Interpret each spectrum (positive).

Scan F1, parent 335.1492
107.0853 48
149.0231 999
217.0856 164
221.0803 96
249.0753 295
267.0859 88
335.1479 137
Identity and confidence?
Best ion formula, uncertain: C18H23O6+. Another ion of the same compound would help confirm this. RT = 4.6 min.
Annotated peaks: 107.0853: C8H11+; 149.0231: C8H5O3+; 217.0856: C13H13O3+; 221.0803: C12H13O4+; 249.0753: C13H13O5+; 267.0859: C13H15O6+; 335.1479: C18H23O6+ (precursor)

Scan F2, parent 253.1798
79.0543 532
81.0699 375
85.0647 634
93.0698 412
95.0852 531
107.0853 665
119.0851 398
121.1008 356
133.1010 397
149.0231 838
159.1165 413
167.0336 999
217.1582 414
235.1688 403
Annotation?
Ion formula C15H25O3+; adduct and structure open. RT = 4.7 min.
Annotated peaks: 79.0543: C6H7+; 81.0699: C6H9+; 85.0647: C5H9O+; 93.0698: C7H9+; 95.0852: C7H11+; 107.0853: C8H11+; 119.0851: C9H11+; 121.1008: C9H13+; 133.1010: C10H13+; 159.1165: C12H15+; 217.1582: C15H21O+; 235.1688: C15H23O2+

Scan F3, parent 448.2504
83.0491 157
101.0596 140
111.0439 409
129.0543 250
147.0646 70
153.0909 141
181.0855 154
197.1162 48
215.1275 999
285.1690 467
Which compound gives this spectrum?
Low-mass fragments fit 153.0909 C9H13O2+, 129.0543 C6H9O3+, 111.0439 C6H7O2+, 101.0596 C5H9O2+, 83.0491 C5H7O+. RT = 4.8 min

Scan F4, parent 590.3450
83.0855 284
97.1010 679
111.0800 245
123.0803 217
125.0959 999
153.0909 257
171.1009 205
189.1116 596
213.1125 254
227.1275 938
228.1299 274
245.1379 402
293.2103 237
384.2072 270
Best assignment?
Low-mass fragments fit 153.0909 C9H13O2+, 125.0959 C8H13O+, 123.0803 C8H11O+, 111.0800 C7H11O+, 97.1010 C7H13+, 83.0855 C6H11+. RT = 5.0 min

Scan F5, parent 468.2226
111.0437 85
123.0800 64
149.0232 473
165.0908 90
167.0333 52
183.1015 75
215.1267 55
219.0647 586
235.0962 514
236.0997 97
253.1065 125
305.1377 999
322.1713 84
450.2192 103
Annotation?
Best ion formula, uncertain: C23H34NO9+. RT = 5.2 min.
Annotated peaks: 111.0437: C6H7O2+; 123.0800: C8H11O+; 149.0232: C8H5O3+; 165.0908: C10H13O2+; 167.0333: C8H7O4+; 183.1015: C10H15O3+; 215.1267: C11H19O4+; 219.0647: C12H11O4+; 235.0962: C13H15O4+; 253.1065: C13H17O5+; 305.1377: C17H21O5+

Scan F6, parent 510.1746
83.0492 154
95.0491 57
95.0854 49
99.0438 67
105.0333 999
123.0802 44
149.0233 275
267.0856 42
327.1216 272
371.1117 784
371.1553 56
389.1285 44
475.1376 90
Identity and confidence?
Best ion formula, uncertain: C27H28NO9+. RT = 5.2 min.
Ranked candidates for C27H24O9 [M+NH4]+: O=C(OC1C(O)C(O)C(OC(=O)c2ccccc2)C(OC(=O)c2ccccc2)C1O)c1ccccc1 (0.15); O=C(OCC(OC(=O)c1ccccc1)C1OC(O)C(O)C1OC(=O)c1ccccc1)c1ccccc1 (0.10); other (0.75)
Annotated peaks: 83.0492: C5H7O+; 95.0491: C6H7O+; 95.0854: C7H11+; 99.0438: C5H7O2+; 105.0333: C7H5O+; 123.0802: C8H11O+; 149.0233: C8H5O3+; 267.0856: C13H15O6+; 327.1216: C19H19O5+; 371.1117: C20H19O7+; 475.1376: C27H23O8+

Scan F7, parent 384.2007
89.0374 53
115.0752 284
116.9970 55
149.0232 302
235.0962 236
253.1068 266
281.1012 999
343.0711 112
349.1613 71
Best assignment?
Tentative formulas, best first: C19H30NO7+ (74% of fragment height). Under C19H30NO7+: main product ions: 281.1012 C14H17O6+, 253.1068 C13H17O5+, 235.0962 C13H15O4+, 149.0232 C8H5O3+, 115.0752 C6H11O2+. RT = 5.2 min

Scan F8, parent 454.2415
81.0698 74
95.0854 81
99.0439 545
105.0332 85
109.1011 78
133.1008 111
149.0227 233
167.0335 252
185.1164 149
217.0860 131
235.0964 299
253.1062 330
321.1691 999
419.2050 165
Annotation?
Mass differences fit H2O + NH3 to 419.2050. Low-mass fragments fit 133.1008 C10H13+, 109.1011 C8H13+, 99.0439 C5H7O2+, 95.0854 C7H11+, 81.0698 C6H9+. Tentative formulas, best first: C23H36NO8+ (94% of fragment height). RT = 5.3 min

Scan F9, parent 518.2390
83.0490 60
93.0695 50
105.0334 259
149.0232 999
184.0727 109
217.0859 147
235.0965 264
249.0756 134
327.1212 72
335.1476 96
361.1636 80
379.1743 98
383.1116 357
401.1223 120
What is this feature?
Low-mass fragments fit 83.0490 C5H7O+. Tentative formulas, best first: C27H36NO9+ (88% of fragment height). RT = 5.3 min

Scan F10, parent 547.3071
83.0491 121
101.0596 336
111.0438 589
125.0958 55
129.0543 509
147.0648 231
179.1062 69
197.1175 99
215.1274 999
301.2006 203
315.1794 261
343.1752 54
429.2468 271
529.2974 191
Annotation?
Mass differences fit H2O to 529.2974. Low-mass fragments fit 147.0648 C6H11O4+, 129.0543 C6H9O3+, 125.0958 C8H13O+, 111.0438 C6H7O2+, 101.0596 C5H9O2+, 83.0491 C5H7O+. RT = 5.3 min

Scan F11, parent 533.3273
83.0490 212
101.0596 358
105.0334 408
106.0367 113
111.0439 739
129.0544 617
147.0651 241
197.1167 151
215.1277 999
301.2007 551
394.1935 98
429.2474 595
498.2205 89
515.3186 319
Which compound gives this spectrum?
Low-mass fragments fit 147.0651 C6H11O4+, 129.0544 C6H9O3+, 111.0439 C6H7O2+, 101.0596 C5H9O2+, 83.0490 C5H7O+. RT = 5.4 min

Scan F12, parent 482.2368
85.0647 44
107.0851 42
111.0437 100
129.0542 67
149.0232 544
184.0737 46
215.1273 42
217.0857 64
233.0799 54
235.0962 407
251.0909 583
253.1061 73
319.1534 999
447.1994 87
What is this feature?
Tentative formulas, best first: C24H36NO9+ (94% of fragment height). The first would be C24H32O9 as [M+NH4]+. Under C24H36NO9+: fragments: 447.1994 C24H31O8+, 319.1534 C18H23O5+, 253.1061 C13H17O5+, 251.0909 C13H15O5+, 235.0962 C13H15O4+, 233.0799 C13H13O4+, 217.0857 C13H13O3+, 215.1273 C11H19O4+, 149.0232 C8H5O3+, 129.0542 C6H9O3+, 111.0437 C6H7O2+, 107.0851 C8H11+, 85.0647 C5H9O+. RT = 5.4 min

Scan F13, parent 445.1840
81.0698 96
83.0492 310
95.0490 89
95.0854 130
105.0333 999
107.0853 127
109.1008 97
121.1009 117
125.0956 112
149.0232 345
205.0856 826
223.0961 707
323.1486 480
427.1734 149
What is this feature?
Possibly a dimer of the ion at 223.0961. Mass differences fit H2O to 427.1734. Tentative formulas, best first: C24H29O8+ (100% of fragment height); C18H30N4O7P+ (100% of fragment height). Under C24H29O8+: peaks explained: 427.1734 C24H27O7+, 323.1486 C17H23O6+, 223.0961 C12H15O4+, 205.0856 C12H13O3+, 149.0232 C8H5O3+, 125.0956 C8H13O+, 121.1009 C9H13+, 109.1008 C8H13+, 107.0853 C8H11+, 105.0333 C7H5O+, 95.0854 C7H11+, 95.0490 C6H7O+, 83.0492 C5H7O+, 81.0698 C6H9+. RT = 5.5 min

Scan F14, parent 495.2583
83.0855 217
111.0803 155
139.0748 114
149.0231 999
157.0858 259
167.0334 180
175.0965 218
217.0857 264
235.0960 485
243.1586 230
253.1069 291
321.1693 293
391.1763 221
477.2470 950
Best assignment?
Best ion formula, uncertain: C26H39O9+. RT = 5.5 min.
Annotated peaks: 83.0855: C6H11+; 111.0803: C7H11O+; 139.0748: C8H11O2+; 149.0231: C8H5O3+; 157.0858: C8H13O3+; 167.0334: C8H7O4+; 175.0965: C8H15O4+; 217.0857: C13H13O3+; 235.0960: C13H15O4+; 243.1586: C13H23O4+; 253.1069: C13H17O5+; 321.1693: C18H25O5+; 477.2470: C26H37O8+

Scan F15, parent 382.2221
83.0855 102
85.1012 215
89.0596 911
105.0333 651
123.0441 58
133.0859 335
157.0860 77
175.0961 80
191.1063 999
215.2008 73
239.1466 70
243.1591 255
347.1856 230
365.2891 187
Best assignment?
Best ion formula, uncertain: C20H32NO6+. RT = 5.5 min.
Annotated peaks: 83.0855: C6H11+; 85.1012: C6H13+; 89.0596: C4H9O2+; 105.0333: C7H5O+; 123.0441: C7H7O2+; 133.0859: C6H13O3+; 157.0860: C8H13O3+; 175.0961: C8H15O4+; 191.1063: C12H15O2+; 215.2008: C13H27O2+; 243.1591: C13H23O4+; 347.1856: C20H27O5+

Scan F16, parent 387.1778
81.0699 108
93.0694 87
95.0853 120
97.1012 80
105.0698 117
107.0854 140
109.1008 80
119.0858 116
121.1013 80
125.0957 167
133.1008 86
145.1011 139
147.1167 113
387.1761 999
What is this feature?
C20H28NaO6+; most likely C20H28O6 as [M+Na]+. No structure assigned. RT = 5.5 min.
Annotated peaks: 81.0699: C6H9+; 93.0694: C7H9+; 95.0853: C7H11+; 97.1012: C7H13+; 105.0698: C8H9+; 107.0854: C8H11+; 109.1008: C8H13+; 119.0858: C9H11+; 121.1013: C9H13+; 125.0957: C8H13O+; 133.1008: C10H13+; 145.1011: C11H13+; 147.1167: C11H15+; 387.1761: C20H28NaO6+ (precursor)

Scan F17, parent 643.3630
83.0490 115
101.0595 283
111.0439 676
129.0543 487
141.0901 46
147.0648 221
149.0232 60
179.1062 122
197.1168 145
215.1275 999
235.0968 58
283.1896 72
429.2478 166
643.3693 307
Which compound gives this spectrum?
Low-mass fragments fit 147.0648 C6H11O4+, 129.0543 C6H9O3+, 111.0439 C6H7O2+, 101.0595 C5H9O2+, 83.0490 C5H7O+. Tentative formulas, best first: C40H51O7+ (89% of fragment height). RT = 5.7 min

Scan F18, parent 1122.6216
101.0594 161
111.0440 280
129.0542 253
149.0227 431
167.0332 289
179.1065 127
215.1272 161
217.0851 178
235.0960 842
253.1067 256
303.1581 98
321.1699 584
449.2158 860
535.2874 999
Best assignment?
Low-mass fragments fit 129.0542 C6H9O3+, 111.0440 C6H7O2+, 101.0594 C5H9O2+. RT = 5.7 min

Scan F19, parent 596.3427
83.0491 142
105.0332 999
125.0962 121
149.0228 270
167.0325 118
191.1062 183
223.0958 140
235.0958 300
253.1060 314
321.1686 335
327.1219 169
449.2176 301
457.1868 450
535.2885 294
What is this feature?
Low-mass fragments fit 125.0962 C8H13O+, 83.0491 C5H7O+. RT = 5.8 min

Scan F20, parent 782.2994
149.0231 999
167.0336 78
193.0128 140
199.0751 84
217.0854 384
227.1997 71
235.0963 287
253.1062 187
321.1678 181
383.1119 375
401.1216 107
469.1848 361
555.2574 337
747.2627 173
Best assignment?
Mass differences fit H2O + NH3 to 747.2627. RT = 5.9 min

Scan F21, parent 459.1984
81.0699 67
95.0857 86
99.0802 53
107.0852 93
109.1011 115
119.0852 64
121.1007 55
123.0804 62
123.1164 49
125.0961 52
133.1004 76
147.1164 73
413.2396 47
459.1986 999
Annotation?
C23H32NaO8+; most likely C23H32O8 as [M+Na]+. No structure assigned. Another ion of the same compound would help confirm this. RT = 5.9 min.
Annotated peaks: 81.0699: C6H9+; 95.0857: C7H11+; 99.0802: C6H11O+; 107.0852: C8H11+; 109.1011: C8H13+; 119.0852: C9H11+; 121.1007: C9H13+; 123.0804: C8H11O+; 123.1164: C9H15+; 125.0961: C8H13O+; 133.1004: C10H13+; 147.1164: C11H15+; 459.1986: C23H32NaO8+ (precursor)

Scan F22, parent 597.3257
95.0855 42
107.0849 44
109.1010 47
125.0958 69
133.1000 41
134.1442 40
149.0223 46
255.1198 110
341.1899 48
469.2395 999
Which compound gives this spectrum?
Best ion formula, uncertain: C26H54NaO11S+. Another ion of the same compound would help confirm this. RT = 6.0 min

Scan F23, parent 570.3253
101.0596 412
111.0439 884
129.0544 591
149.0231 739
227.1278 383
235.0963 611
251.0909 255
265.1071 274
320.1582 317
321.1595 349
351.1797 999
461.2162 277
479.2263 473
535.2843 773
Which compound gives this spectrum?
Low-mass fragments fit 129.0544 C6H9O3+, 111.0439 C6H7O2+, 101.0596 C5H9O2+. RT = 6.0 min

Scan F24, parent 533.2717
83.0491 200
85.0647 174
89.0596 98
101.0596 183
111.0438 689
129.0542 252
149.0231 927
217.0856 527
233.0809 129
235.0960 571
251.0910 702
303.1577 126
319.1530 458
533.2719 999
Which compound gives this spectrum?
Best ion formula, uncertain: C27H42NaO9+. The call may need more than this one scan. RT = 6.1 min.
Annotated peaks: 83.0491: C5H7O+; 85.0647: C5H9O+; 89.0596: C4H9O2+; 101.0596: C5H9O2+; 111.0438: C6H7O2+; 129.0542: C6H9O3+; 149.0231: C8H5O3+; 217.0856: C13H13O3+; 233.0809: C13H13O4+; 235.0960: C13H15O4+; 251.0910: C13H15O5+; 303.1577: C18H23O4+; 319.1530: C18H23O5+; 533.2719: C27H42NaO9+ (precursor)

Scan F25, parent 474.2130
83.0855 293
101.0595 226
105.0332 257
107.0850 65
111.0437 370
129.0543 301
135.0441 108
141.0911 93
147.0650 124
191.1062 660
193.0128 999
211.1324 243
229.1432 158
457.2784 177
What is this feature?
Low-mass fragments fit 147.0650 C6H11O4+, 141.0911 C8H13O2+, 129.0543 C6H9O3+, 111.0437 C6H7O2+, 107.0850 C8H11+, 101.0595 C5H9O2+, 83.0855 C6H11+. Tentative formulas, best first: C25H32NO8+ (92% of fragment height). RT = 6.1 min

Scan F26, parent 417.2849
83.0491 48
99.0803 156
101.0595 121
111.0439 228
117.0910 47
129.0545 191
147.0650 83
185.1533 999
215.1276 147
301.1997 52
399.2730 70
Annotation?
Tentative formulas, best first: C22H41O7+ (84% of fragment height); C23H37N4O3+ (66% of fragment height). The first would be C22H40O7 as [M+H]+. Under C22H41O7+: assigned ions: 399.2730 C22H39O6+, 301.1997 C16H29O5+, 215.1276 C11H19O4+, 185.1533 C11H21O2+, 147.0650 C6H11O4+, 129.0545 C6H9O3+, 117.0910 C6H13O2+, 111.0439 C6H7O2+, 101.0595 C5H9O2+, 99.0803 C6H11O+, 83.0491 C5H7O+. RT = 6.2 min

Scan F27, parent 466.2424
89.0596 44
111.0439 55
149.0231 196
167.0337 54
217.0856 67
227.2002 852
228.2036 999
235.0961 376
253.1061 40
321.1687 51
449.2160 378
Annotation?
C24H36NO8+; most likely C24H32O8 as [M+NH4]+. No structure assigned. RT = 6.3 min.
Annotated peaks: 89.0596: C4H9O2+; 111.0439: C6H7O2+; 149.0231: C8H5O3+; 167.0337: C8H7O4+; 217.0856: C13H13O3+; 227.2002: C14H27O2+; 235.0961: C13H15O4+; 253.1061: C13H17O5+; 321.1687: C18H25O5+; 449.2160: C24H33O8+

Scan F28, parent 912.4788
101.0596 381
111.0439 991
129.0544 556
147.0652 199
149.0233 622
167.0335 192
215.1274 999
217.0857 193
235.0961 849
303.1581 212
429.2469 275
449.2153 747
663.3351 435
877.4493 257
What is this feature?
Low-mass fragments fit 147.0652 C6H11O4+, 129.0544 C6H9O3+, 111.0439 C6H7O2+, 101.0596 C5H9O2+. RT = 6.7 min

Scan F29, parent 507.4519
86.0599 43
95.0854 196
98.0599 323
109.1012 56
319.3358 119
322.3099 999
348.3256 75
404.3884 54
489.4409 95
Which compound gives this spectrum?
Tentative formulas, best first: C31H59N2O3+ (100% of fragment height). The first would be C31H58N2O3 as [M+H]+. Under C31H59N2O3+: assigned ions: 489.4409 C31H57N2O2+, 404.3884 C27H50NO+, 348.3256 C23H42NO+, 322.3099 C21H40NO+, 319.3358 C23H43+, 109.1012 C8H13+, 98.0599 C5H8NO+, 95.0854 C7H11+, 86.0599 C4H8NO+. RT = 7.8 min

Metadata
Source given for the study: Homo sapiens
Acquired on: Q Exactive
Preparation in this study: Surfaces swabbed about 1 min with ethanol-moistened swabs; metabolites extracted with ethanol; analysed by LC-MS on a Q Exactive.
Extract: ethanol
Material: surface swab
Setting: house
Project: Homechem LCMS data
